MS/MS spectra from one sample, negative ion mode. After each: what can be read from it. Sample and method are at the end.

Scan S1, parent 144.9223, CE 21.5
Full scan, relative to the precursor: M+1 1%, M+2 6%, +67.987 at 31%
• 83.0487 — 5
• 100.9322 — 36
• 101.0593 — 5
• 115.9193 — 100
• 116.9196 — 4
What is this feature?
Likely inorganic or metal-containing ion. Estimated probability 0.80. It comes off at 21.0 min.

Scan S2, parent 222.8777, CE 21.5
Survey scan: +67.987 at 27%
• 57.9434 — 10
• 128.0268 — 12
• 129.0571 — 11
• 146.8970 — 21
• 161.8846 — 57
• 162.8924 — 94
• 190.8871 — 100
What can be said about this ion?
Likely inorganic or metal-containing ion. Estimated probability 0.80. It comes off at 20.9 min.

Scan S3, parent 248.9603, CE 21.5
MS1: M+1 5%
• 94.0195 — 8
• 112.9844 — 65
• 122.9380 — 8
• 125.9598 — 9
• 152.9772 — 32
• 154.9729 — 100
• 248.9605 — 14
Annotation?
Likely inorganic or metal-containing ion. Estimated probability 0.80. It comes off at 21.0 min.

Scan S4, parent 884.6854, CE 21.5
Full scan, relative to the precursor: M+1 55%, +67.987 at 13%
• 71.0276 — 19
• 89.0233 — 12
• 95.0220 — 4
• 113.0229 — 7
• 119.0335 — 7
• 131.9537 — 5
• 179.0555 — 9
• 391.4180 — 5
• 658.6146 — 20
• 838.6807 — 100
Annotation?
Composition C50H94NO11-; not identified further. It comes off at 21.0 min.

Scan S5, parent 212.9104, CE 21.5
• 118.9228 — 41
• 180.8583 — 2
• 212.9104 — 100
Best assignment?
Likely inorganic or metal-containing ion. Estimated probability 0.80. It comes off at 20.9 min.

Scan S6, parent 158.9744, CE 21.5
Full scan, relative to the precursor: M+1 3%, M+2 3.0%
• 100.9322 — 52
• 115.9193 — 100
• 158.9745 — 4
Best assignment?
Likely inorganic or metal-containing ion. Estimated probability 0.80. It comes off at 21.0 min.

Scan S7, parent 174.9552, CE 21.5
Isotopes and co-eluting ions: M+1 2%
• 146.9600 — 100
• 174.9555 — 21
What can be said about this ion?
Likely inorganic or metal-containing ion. Estimated probability 0.80. It comes off at 20.9 min.

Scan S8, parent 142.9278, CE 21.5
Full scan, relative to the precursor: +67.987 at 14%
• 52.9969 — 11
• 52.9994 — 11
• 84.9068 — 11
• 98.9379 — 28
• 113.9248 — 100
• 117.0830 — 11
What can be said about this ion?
Likely inorganic or metal-containing ion. Estimated probability 0.65. It comes off at 20.9 min.

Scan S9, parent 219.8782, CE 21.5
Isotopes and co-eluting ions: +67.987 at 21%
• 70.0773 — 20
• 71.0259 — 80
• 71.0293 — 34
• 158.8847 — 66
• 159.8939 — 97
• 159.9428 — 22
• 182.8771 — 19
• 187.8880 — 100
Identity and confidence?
Likely inorganic or metal-containing ion. Estimated probability 0.65. It comes off at 21.0 min.

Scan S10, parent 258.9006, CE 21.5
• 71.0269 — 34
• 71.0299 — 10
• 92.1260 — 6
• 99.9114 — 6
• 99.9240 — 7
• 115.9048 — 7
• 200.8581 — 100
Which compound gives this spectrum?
Likely inorganic or metal-containing ion. A better scan would help confirm this. Estimated probability 0.78. It comes off at 20.9 min.

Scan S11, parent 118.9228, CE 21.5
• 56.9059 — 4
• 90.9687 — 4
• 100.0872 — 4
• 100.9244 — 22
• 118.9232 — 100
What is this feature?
Likely inorganic or metal-containing ion. Estimated probability 0.65. The spectrum may be mixed. It comes off at 20.9 min.

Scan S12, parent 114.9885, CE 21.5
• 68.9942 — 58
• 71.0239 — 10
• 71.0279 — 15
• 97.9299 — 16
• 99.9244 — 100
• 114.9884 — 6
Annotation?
Likely inorganic or metal-containing ion. A better scan would help confirm this. Estimated probability 0.78. The spectrum may be mixed. It comes off at 21.0 min.

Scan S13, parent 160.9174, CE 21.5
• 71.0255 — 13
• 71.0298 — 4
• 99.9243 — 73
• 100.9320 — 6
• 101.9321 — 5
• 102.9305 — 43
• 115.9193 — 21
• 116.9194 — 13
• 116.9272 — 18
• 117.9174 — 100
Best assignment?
Likely inorganic or metal-containing ion. Estimated probability 0.80. The spectrum may be mixed. It comes off at 20.9 min.

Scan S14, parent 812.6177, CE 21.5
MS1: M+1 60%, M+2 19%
• 115.9200 — 9
• 158.9743 — 12
• 219.2423 — 10
• 219.2607 — 10
• 279.2327 — 91 <C18H31O2->
• 293.2495 — 44 <C19H33O2->
• 339.3273 — 12 <C22H43O2->
• 353.3434 — 28
• 717.2115 — 7
• 812.6171 — 100 <precursor>
Best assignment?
Ion C46H87NO8P-, likely [M-H]- of C46H88NO8P; structure open. Likely class: Glycerophospholipids. A better scan would help confirm this. Estimated probability 0.93. It comes off at 20.9 min.

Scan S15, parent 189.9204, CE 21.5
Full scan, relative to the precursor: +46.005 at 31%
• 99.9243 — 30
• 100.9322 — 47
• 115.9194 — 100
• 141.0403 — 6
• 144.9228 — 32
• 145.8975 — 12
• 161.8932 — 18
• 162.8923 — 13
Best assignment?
Likely inorganic or metal-containing ion. Estimated probability 0.80. It comes off at 21.0 min.

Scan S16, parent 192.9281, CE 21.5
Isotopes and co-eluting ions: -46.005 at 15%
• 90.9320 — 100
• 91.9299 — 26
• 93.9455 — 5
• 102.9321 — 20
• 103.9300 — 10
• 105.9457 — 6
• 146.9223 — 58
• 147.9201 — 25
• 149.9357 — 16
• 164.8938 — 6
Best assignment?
Likely inorganic or metal-containing ion. Estimated probability 0.80. It comes off at 20.9 min.

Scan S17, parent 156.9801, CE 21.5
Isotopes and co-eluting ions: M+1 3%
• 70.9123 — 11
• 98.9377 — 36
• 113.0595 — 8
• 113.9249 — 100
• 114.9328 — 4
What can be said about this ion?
Likely inorganic or metal-containing ion. Estimated probability 0.80. It comes off at 21.0 min.

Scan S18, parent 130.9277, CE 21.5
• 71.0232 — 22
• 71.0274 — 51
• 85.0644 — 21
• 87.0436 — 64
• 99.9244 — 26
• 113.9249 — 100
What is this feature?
Likely inorganic or metal-containing ion. A better scan would help confirm this. Estimated probability 0.78. The spectrum may be mixed. It comes off at 21.0 min.

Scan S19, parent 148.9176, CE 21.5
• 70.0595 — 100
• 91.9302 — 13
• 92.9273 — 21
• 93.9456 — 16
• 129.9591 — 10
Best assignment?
Likely inorganic or metal-containing ion. A better scan would help confirm this. Estimated probability 0.78. The spectrum may be mixed. It comes off at 20.9 min.

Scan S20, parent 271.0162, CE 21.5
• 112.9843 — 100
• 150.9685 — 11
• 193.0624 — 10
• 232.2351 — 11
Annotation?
Likely inorganic or metal-containing ion. Estimated probability 0.65. It comes off at 21.0 min.

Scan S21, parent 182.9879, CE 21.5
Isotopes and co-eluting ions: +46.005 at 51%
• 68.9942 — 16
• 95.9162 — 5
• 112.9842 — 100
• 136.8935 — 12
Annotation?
Likely inorganic or metal-containing ion. Estimated probability 0.80. It comes off at 21.0 min.

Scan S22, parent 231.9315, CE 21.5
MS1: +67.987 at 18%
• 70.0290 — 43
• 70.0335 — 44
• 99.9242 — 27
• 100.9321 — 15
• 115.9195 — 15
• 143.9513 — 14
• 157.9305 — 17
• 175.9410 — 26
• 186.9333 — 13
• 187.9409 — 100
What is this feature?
Likely inorganic or metal-containing ion. Estimated probability 0.80. It comes off at 20.9 min.

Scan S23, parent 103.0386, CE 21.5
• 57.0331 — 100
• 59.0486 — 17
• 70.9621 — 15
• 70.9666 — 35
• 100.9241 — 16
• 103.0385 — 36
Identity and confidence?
Precursor loses CO2 to 59.0486, CH2O2 to 57.0331. It comes off at 21.0 min.

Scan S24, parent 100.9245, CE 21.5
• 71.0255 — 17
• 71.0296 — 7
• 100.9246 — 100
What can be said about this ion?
Likely inorganic or metal-containing ion. A better scan would help confirm this. Estimated probability 0.77. The spectrum may be mixed. It comes off at 20.9 min.

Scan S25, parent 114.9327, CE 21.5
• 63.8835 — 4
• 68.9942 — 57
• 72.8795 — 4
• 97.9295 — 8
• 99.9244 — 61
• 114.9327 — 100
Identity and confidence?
Likely inorganic or metal-containing ion. A better scan would help confirm this. Estimated probability 0.78. The spectrum may be mixed. It comes off at 20.9 min.

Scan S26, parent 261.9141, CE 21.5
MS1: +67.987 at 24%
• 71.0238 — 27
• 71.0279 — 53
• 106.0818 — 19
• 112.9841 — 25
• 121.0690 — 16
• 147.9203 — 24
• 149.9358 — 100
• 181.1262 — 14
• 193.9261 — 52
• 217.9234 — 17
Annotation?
Likely inorganic or metal-containing ion. Estimated probability 0.80. It comes off at 20.9 min.

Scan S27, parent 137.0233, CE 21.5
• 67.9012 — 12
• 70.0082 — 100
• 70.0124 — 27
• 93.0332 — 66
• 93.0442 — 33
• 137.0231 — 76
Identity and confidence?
Likely inorganic or metal-containing ion. A better scan would help confirm this. Estimated probability 0.78. It comes off at 20.9 min.

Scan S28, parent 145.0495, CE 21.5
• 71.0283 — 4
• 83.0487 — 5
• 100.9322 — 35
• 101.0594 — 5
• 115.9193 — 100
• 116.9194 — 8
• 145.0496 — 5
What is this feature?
Likely inorganic or metal-containing ion. Estimated probability 0.80. The spectrum may be mixed. It comes off at 21.0 min.

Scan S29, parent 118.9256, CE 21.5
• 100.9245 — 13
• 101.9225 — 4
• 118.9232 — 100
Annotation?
Likely inorganic or metal-containing ion. A better scan would help confirm this. Estimated probability 0.78. The spectrum may be mixed. It comes off at 21.0 min.

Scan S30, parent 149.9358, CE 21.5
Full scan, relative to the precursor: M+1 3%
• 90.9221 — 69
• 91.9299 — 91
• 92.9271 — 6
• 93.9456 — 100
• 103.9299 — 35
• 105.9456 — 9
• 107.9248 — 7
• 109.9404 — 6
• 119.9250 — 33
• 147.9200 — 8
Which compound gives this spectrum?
Likely inorganic or metal-containing ion. Estimated probability 0.80. It comes off at 21.0 min.

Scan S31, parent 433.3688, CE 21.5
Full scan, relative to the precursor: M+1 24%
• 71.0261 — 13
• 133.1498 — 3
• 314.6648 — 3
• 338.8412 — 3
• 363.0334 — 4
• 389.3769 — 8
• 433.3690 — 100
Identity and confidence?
Composition C28H49O3-; not identified further. A better scan would help confirm this. It comes off at 21.0 min.

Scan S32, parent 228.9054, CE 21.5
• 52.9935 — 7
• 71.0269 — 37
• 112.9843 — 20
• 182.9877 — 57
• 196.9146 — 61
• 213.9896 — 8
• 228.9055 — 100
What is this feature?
Likely inorganic or metal-containing ion. Estimated probability 0.80. It comes off at 20.9 min.

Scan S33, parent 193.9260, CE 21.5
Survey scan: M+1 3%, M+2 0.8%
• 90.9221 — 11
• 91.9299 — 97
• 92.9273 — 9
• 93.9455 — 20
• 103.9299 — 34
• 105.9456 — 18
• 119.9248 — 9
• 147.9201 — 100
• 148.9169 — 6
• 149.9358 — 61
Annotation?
Likely inorganic or metal-containing ion. Estimated probability 0.80. It comes off at 21.0 min.

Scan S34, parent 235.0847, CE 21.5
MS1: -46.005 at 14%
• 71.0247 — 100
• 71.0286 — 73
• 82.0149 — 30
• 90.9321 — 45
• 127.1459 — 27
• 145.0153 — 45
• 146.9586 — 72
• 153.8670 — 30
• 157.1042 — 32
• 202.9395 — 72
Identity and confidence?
Likely inorganic or metal-containing ion. A better scan would help confirm this. Estimated probability 0.78. It comes off at 20.9 min.

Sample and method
Organism or sample type: Solanum lycopersicum
Instrument: Thermo Q Exactive Plus Orbitrap
Preparation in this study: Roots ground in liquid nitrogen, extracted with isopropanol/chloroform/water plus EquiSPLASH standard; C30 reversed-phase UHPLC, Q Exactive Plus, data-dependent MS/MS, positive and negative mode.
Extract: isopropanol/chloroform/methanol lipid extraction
Material: roots
Method: C30 reversed phase, negative mode
Treatment: control (no waterlogging)
Strain: Moneymaker
Project: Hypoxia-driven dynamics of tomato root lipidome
